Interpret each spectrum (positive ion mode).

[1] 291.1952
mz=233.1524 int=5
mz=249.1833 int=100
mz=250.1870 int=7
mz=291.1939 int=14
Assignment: The ion is C18H27O3+. This scan alone may not settle the call.

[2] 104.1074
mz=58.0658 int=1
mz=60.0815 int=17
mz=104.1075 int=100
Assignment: [M]+ of C5H14NO, probably Choline, C[N+](C)(C)CCO. Class: Organonitrogen compounds.
Structure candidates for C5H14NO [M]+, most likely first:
Choline, C[N+](C)(C)CCO, p=0.78
not listed, p=0.22
Peaks:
104.1075 C5H14NO+ precursor
60.0815 C3H10N+ protonated trimethylamine
58.0658 C3H8N+ dimethyliminium

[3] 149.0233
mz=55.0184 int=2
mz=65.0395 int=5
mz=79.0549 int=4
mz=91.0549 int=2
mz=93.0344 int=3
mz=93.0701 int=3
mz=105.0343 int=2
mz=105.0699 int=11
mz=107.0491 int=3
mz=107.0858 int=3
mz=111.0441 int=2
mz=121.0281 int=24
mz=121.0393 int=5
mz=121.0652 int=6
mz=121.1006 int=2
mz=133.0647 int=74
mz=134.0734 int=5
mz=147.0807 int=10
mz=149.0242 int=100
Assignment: The ion is C8H5O3+.

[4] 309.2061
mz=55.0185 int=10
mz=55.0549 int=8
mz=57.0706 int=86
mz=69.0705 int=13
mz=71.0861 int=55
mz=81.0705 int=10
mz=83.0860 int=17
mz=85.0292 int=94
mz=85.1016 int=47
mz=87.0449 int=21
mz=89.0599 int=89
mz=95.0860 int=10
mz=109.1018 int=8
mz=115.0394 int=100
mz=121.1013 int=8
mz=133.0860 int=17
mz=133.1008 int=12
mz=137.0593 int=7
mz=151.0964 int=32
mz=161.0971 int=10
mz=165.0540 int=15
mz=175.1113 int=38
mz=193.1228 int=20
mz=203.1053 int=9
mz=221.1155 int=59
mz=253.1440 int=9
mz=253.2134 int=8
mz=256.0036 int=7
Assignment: Likely formula C18H28O4 ([M+H]+, ion C18H29O4+).
Peaks:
253.1440 C14H21O4+
193.1228 C12H17O2+
175.1113 C12H15O+
161.0971 C11H13O+
151.0964 C6H15O4+
137.0593 C8H9O2+
133.1008 C10H13+
121.1013 C9H13+
115.0394 C5H7O3+
109.1018 C8H13+
95.0860 C7H11+
87.0449 C4H7O2+
85.1016 C6H13+
85.0292 C4H5O2+
83.0860 C6H11+
81.0705 C6H9+
71.0861 C5H11+
69.0705 C5H9+
57.0706 C4H9+
55.0549 C4H7+
55.0185 C3H3O+

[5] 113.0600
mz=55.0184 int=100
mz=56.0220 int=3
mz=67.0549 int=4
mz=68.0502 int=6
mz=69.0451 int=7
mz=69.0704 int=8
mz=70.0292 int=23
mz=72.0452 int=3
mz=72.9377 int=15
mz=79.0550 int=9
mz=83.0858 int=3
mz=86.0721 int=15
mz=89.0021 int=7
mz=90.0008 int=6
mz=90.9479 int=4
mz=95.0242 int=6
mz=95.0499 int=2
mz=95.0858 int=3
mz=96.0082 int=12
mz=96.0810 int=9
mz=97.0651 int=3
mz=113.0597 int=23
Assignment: Tentative composition C6H9O2+.
Peaks:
113.0597 C6H9O2+ precursor
69.0704 C5H9+
55.0184 C3H3O+

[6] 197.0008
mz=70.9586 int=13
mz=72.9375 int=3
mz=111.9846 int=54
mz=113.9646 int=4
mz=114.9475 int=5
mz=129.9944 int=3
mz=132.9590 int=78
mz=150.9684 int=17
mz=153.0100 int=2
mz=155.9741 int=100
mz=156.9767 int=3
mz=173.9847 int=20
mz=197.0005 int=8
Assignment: Likely inorganic or metal-containing ion.

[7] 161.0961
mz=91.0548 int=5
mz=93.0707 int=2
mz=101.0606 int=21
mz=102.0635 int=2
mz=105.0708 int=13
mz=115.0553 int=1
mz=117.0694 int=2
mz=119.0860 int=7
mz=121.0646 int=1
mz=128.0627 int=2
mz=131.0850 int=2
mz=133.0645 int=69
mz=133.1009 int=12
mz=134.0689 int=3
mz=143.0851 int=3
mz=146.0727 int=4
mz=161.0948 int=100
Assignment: Mass differences fit CO to 133.1009, C2H4 to 133.0645, C2H2O to 119.0860. Small ions: 119.0860 C9H11+, 91.0548 C7H7+.

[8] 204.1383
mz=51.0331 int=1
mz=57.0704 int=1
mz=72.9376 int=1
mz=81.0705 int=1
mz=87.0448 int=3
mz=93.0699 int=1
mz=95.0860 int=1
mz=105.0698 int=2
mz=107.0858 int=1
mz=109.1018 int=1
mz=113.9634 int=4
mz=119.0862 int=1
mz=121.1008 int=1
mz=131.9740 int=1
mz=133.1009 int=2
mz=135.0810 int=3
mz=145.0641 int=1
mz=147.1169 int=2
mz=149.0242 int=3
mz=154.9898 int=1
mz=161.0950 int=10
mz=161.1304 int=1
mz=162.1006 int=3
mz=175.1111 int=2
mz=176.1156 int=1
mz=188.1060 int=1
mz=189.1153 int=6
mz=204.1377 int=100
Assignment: Tentative composition C13H18NO+.

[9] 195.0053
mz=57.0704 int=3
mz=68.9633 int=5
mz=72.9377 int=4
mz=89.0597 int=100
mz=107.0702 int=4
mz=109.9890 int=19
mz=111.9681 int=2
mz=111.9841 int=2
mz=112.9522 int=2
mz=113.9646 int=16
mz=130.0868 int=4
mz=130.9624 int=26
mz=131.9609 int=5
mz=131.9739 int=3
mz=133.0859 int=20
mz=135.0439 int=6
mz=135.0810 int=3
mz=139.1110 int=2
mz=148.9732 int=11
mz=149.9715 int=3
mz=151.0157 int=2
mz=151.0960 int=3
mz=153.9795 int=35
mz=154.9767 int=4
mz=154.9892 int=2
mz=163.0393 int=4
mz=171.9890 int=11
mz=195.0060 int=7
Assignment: Likely metal adduct ion.

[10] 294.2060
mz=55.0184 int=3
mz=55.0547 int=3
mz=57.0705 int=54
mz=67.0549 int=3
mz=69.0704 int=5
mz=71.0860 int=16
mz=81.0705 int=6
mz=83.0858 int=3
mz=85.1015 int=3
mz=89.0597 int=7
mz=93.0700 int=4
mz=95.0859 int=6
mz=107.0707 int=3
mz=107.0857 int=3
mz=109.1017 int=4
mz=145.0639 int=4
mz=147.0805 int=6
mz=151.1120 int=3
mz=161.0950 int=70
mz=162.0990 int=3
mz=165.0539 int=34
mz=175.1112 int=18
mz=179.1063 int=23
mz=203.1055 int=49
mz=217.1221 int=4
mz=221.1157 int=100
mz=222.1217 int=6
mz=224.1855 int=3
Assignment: Tentative composition C17H28NO3+. This spectrum alone may not be enough to confirm it.

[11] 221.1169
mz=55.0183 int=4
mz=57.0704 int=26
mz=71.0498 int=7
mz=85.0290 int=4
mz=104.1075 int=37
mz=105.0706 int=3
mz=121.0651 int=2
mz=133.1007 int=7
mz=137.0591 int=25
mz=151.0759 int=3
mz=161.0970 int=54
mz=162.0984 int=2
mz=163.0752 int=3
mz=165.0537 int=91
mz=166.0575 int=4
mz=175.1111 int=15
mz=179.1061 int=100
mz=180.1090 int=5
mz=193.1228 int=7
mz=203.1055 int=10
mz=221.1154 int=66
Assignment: Mass differences fit C2H2O to 179.1061, CH2O2 to 175.1111, C2H4O2 to 161.0970. Small ions: 104.1075 C5H14NO+, 71.0498 C4H7O+, 57.0704 C4H9+. Often a marker: 104.1075 (choline); isomers are possible.

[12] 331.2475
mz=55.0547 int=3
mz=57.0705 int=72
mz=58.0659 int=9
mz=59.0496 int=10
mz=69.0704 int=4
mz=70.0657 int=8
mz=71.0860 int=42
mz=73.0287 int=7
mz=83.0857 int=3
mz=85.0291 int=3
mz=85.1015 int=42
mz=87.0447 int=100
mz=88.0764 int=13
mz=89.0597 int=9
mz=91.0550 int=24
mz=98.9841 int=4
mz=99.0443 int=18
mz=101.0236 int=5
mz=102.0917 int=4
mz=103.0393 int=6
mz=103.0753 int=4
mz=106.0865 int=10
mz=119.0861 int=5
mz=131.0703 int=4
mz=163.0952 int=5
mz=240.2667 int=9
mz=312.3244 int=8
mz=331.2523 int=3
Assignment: Tentative composition C18H35O5+. This ion alone may not settle the call.
Peaks:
331.2523 C18H35O5+ precursor
119.0861 C9H11+
103.0753 C5H11O2+
103.0393 C4H7O3+
101.0236 C4H5O3+
99.0443 C5H7O2+
91.0550 C7H7+
87.0447 C4H7O2+
85.1015 C6H13+
73.0287 C3H5O2+
71.0860 C5H11+
69.0704 C5H9+
59.0496 C3H7O+
57.0705 C4H9+

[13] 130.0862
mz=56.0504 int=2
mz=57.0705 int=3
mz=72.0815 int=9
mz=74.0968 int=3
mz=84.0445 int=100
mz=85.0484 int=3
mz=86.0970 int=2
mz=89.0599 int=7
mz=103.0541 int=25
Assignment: Likely formula C6H11NO2 ([M+H]+, ion C6H12NO2+).
Peaks:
89.0599 C4H9O2+
84.0445 C4H6NO+
72.0815 C4H10N+

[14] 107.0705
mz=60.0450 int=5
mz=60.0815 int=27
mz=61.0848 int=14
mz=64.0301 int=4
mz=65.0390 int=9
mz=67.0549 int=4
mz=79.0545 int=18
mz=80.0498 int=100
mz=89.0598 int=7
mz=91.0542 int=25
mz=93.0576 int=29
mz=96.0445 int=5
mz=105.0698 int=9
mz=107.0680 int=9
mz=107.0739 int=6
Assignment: The ion is C4H11O3+. May be an in-source fragment.

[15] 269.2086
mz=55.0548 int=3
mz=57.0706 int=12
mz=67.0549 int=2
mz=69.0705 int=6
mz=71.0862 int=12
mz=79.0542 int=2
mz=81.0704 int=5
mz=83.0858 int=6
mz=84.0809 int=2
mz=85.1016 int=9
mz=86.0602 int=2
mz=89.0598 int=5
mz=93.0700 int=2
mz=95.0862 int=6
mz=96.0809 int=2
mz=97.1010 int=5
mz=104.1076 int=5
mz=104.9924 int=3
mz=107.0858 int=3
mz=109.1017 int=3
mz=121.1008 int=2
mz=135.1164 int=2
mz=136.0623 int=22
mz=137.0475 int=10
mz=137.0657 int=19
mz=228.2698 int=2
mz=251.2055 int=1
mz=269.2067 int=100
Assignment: Small ions: 104.1076 C5H14NO+, 89.0598 C4H9O2+, 85.1016 C6H13+, 71.0862 C5H11+, 69.0705 C5H9+, 67.0549 C5H7+, 57.0706 C4H9+, 55.0548 C4H7+. Often a marker: 104.1076 (choline), 89.0598 (polyethylene glycol unit); isomers are possible.

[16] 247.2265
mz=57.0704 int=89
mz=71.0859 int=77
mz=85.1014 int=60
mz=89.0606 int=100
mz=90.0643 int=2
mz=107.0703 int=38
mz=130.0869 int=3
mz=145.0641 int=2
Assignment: Tentatively 2-(2-decoxyethoxy)ethanol, CCCCCCCCCCOCCOCCO or a related isomer (C14H30O3, [M+H]+). Class: Organooxygen compounds.
Structure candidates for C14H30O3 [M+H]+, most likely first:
2-(2-decoxyethoxy)ethanol, CCCCCCCCCCOCCOCCO, p=0.69
not listed, p=0.31
Peaks:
107.0703 C4H11O3+
85.1014 C6H13+
71.0859 C5H11+
57.0704 C4H9+

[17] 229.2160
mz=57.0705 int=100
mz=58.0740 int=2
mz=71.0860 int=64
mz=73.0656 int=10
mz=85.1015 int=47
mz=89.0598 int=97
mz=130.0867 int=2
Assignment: Likely formula C14H28O2 ([M+H]+, ion C14H29O2+).
Peaks:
85.1015 C6H13+
73.0656 C4H9O+
71.0860 C5H11+
57.0705 C4H9+

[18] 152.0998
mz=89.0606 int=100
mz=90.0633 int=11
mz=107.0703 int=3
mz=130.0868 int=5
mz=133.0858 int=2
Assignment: [M+H]+ of C6H14O4, probably Triethylene glycol, OCCOCCOCCO. Class: Organooxygen compounds. What was isolated is the M+1 isotope of that ion.

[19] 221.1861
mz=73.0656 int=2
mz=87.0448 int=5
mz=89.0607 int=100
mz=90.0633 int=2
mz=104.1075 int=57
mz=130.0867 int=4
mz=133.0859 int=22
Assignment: Small ions: 133.0859 C6H13O3+, 104.1075 C5H14NO+. Often a marker: 133.0859 (polyethylene glycol unit), 104.1075 (choline); isomers are possible.

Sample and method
Source given for the study: Rattus norvegicus
Mass spectrometer: Thermo Q Exactive HF-X Orbitrap
Preparation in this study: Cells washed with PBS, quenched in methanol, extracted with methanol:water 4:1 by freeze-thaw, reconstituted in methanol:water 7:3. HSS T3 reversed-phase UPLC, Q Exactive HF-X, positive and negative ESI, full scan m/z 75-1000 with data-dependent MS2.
Run details: method: positive ion mode, reversed phase HSS T3; material: Rat H9C2 cell line; chromatography: Reversed phase; ACQUITY UPLC HSS T3 (100 x 2.1mm,1.8um)
Study: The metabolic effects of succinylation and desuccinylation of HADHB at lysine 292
